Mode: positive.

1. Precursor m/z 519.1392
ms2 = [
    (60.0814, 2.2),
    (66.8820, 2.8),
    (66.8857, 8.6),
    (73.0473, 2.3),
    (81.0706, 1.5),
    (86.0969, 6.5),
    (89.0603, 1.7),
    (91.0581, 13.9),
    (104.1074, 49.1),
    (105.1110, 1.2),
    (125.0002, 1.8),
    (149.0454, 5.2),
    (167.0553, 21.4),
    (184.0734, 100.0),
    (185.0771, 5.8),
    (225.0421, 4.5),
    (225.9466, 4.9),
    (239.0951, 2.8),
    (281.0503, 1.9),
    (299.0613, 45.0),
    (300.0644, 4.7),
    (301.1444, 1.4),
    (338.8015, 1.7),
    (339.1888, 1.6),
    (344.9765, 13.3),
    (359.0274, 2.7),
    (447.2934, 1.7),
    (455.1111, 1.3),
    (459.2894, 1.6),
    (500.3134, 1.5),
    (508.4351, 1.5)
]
Reads as metal adduct ion. RT = 17.9 min

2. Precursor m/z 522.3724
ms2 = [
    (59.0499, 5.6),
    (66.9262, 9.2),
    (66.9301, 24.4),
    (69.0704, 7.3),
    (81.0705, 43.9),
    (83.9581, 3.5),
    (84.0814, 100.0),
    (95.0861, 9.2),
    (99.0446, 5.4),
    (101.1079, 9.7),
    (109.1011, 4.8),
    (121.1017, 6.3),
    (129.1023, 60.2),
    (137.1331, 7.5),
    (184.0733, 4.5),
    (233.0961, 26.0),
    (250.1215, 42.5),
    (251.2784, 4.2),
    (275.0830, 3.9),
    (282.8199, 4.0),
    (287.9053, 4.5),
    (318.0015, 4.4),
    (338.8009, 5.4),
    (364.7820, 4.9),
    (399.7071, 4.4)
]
Assigned ions: 129.1023 C6H13N2O+, 84.0814 C5H10N+, 81.0705 C6H9+. Likely formula C29H51N3O3S ([M+H]+, ion C29H52N3O3S+). RT = 17.9 min.
Structure candidates for C29H51N3O3S [M+H]+, most likely first: CC(C)=CCCC(C)=CCCC(C)=CCCC(C)=CCSCC(NC(=O)C(N)CCCCN)C(=O)O (in silico), p=22%; not listed, p=78%

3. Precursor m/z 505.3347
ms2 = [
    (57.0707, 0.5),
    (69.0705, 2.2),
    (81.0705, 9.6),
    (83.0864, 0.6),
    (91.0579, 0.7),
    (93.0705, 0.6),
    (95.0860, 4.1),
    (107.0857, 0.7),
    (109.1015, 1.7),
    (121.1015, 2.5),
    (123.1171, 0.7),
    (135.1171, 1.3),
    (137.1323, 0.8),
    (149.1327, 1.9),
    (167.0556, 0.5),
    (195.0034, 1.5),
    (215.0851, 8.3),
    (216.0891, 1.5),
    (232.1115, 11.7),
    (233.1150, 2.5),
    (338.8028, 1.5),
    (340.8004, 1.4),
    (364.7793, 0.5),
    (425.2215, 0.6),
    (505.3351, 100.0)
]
The ion is C24H50NaO9+. Another ion of the same compound would help confirm this. RT = 17.9 min

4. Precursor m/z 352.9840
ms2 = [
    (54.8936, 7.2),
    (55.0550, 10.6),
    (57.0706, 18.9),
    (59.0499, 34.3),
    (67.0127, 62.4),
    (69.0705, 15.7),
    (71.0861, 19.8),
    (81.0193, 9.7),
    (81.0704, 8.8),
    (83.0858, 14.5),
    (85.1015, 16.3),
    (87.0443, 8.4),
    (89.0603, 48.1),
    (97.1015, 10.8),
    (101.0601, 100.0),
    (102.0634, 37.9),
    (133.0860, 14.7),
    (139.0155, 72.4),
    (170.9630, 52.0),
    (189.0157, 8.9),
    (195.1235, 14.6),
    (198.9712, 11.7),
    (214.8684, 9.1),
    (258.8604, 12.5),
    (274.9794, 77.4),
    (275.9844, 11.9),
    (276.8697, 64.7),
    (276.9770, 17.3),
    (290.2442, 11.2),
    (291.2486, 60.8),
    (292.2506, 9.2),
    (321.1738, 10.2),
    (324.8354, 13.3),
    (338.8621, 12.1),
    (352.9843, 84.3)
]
By mass alone: 101.0601 C5H9O2+, 89.0603 C4H9O2+, 85.1015 C6H13+, 71.0861 C5H11+, 69.0705 C5H9+. No confident formula. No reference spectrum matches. RT = 17.9 min

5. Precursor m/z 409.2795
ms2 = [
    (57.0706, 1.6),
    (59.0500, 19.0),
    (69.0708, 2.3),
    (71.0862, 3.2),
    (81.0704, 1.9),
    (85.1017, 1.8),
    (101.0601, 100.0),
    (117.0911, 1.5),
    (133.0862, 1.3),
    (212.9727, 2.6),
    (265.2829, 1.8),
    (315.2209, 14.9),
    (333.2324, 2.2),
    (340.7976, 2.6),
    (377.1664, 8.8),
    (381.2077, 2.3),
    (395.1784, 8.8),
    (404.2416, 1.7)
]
Likely formula C20H40O8 ([M+H]+, ion C20H41O8+). RT = 17.9 min.
Structure candidates for C20H40O8 [M+H]+, most likely first: CC(=O)OCC(C)OCC(C)OCC(C)OCC(C)OCC(C)OCC(C)O (in silico), p=5%; CC(=O)OC(C)COC(C)COC(C)COC(C)COC(C)COC(C)CO (in silico), p=5%; not listed, p=90%

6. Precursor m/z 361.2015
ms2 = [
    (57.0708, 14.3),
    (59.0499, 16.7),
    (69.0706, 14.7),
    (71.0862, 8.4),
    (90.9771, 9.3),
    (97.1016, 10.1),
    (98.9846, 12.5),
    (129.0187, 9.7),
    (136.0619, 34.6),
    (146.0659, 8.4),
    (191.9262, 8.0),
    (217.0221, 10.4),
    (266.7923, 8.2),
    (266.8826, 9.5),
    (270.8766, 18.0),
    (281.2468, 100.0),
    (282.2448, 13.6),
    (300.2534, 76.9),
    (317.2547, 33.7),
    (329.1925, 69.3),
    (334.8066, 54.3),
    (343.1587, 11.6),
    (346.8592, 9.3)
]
Mass differences fit SO3 to 281.2468. Best ion formula, uncertain: C16H34NaO5S+. RT = 17.9 min

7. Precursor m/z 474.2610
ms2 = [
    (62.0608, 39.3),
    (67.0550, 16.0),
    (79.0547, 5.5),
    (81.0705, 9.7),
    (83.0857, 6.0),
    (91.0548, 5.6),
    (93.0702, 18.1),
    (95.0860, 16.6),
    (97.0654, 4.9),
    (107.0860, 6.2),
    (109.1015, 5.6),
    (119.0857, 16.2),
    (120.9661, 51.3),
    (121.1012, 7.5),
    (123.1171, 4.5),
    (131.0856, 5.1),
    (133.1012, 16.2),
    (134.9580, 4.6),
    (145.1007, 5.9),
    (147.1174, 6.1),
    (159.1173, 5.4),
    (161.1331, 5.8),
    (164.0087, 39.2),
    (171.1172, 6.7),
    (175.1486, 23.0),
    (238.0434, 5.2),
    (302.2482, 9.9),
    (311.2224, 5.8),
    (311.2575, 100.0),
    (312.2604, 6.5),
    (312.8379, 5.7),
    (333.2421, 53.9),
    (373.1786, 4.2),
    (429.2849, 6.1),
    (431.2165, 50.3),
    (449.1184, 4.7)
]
Mass differences fit C2H8NO4P to 333.2421. Likely formula C21H42NO7P ([M+Na]+, ion C21H42NNaO7P+). A better scan would help confirm this. RT = 17.9 min

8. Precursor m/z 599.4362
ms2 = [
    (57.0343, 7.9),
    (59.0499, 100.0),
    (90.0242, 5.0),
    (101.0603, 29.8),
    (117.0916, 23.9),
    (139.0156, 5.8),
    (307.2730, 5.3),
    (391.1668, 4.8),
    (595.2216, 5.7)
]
Main product ions: 117.0916 C6H13O2+, 101.0603 C5H9O2+, 59.0499 C3H7O+. Tentatively CC(O)COC(C)COC(C)COC(C)COC(C)COCC(C)OCC(C)OCC(C)OCC(C)OCC(C)O or a related isomer (C30H62O11, [M+H]+). RT = 18.0 min.
Structure candidates for C30H62O11 [M+H]+, most likely first: PPG (10), CC(O)COC(C)COC(C)COC(C)COC(C)COC(C)COC(C)COC(C)COC(C)COC(C)CO, p=30%; CC(O)COC(C)COC(C)COC(C)COC(C)COCC(C)OCC(C)OCC(C)OCC(C)OCC(C)O, p=13%; not listed, p=57%

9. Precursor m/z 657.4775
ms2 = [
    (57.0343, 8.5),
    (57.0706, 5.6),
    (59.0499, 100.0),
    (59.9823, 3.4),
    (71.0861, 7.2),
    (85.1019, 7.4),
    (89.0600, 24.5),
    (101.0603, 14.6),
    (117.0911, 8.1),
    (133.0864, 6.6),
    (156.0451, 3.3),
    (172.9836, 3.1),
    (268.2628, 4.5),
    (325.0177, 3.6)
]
Tentatively PPG (11), CC(O)COC(C)COC(C)COC(C)COC(C)COC(C)COC(C)COC(C)COC(C)COC(C)COC(C)CO (C33H68O12, [M+H]+). RT = 18.0 min.
Structure candidates for C33H68O12 [M+H]+, most likely first: PPG (11), CC(O)COC(C)COC(C)COC(C)COC(C)COC(C)COC(C)COC(C)COC(C)COC(C)COC(C)CO, p=68%; not listed, p=32%

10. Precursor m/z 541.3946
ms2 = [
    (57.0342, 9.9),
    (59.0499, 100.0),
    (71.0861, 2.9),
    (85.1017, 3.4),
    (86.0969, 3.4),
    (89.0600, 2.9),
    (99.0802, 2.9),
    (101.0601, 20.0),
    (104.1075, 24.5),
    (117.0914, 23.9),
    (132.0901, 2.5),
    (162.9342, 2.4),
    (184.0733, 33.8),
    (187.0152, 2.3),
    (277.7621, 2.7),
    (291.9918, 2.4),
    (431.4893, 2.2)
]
By mass alone: 117.0914 C6H13O2+, 104.1075 C5H14NO+, 101.0601 C5H9O2+, 57.0342 C3H5O+. No confident formula. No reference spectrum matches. RT = 18.0 min

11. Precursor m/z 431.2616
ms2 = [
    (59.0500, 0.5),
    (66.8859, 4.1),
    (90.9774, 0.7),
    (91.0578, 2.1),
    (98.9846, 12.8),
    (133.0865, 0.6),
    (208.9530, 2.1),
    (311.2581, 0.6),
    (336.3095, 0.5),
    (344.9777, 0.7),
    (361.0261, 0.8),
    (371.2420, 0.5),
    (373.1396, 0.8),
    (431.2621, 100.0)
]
Likely formula C20H40O8 ([M+Na]+, ion C20H40NaO8+). Another ion of the same compound would help confirm this. RT = 18.0 min

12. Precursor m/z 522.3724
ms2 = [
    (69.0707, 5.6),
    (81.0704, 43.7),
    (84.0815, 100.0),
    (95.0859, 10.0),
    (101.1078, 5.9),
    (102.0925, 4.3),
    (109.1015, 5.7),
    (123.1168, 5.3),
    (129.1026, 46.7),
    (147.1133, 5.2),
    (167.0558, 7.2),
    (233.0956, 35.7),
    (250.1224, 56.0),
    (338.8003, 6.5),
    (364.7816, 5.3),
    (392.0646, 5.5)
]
Fragment formulas: 250.1224 C9H20N3O3S+, 129.1026 C6H13N2O+, 101.1078 C5H13N2+, 95.0859 C7H11+, 84.0815 C5H10N+, 81.0704 C6H9+. Likely formula C29H51N3O3S ([M+H]+, ion C29H52N3O3S+). RT = 18.0 min.
Structure candidates for C29H51N3O3S [M+H]+, most likely first: CC(C)=CCCC(C)=CCCC(C)=CCCC(C)=CCSCC(NC(=O)C(N)CCCCN)C(=O)O (in silico), p=22%; not listed, p=78%

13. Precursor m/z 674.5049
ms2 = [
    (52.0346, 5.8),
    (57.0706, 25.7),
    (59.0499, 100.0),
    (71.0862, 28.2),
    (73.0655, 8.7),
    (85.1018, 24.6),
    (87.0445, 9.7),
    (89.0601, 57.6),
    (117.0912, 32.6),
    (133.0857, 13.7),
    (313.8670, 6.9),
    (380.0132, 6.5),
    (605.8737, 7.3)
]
Likely formula C33H68O12 ([M+NH4]+, ion C33H72NO12+). Class: Organooxygen compounds. RT = 18.0 min

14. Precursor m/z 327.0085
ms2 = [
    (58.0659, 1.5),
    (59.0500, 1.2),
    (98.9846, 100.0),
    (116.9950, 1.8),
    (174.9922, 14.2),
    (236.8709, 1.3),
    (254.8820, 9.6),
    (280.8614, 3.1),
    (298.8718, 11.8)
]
Best ion formula, uncertain: C9H19Cl3O4P+. RT = 18.0 min

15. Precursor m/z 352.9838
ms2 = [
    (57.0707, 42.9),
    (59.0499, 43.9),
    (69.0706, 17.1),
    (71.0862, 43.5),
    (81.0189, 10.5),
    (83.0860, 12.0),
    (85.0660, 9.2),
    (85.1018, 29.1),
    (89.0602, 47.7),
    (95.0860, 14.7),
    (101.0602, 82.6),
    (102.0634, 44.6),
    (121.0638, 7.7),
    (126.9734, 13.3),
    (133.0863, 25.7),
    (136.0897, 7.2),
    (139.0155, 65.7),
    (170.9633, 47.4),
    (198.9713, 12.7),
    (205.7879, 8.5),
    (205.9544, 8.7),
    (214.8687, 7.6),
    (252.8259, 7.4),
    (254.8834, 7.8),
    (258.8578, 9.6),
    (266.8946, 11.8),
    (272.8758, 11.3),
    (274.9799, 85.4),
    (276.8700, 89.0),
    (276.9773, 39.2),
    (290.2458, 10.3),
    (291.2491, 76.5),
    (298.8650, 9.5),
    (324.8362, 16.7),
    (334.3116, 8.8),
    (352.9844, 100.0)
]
By mass alone: 133.0863 C6H13O3+, 101.0602 C5H9O2+, 89.0602 C4H9O2+, 85.1018 C6H13+, 71.0862 C5H11+. No confident formula. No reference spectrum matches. RT = 18.0 min

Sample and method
Source: Vulcanidas insolatus
Instrument: Q Exactive
Preparation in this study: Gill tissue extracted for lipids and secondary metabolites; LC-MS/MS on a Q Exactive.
Sample: material: gill tissue
Dataset: Bathymodiolus comp
MassIVE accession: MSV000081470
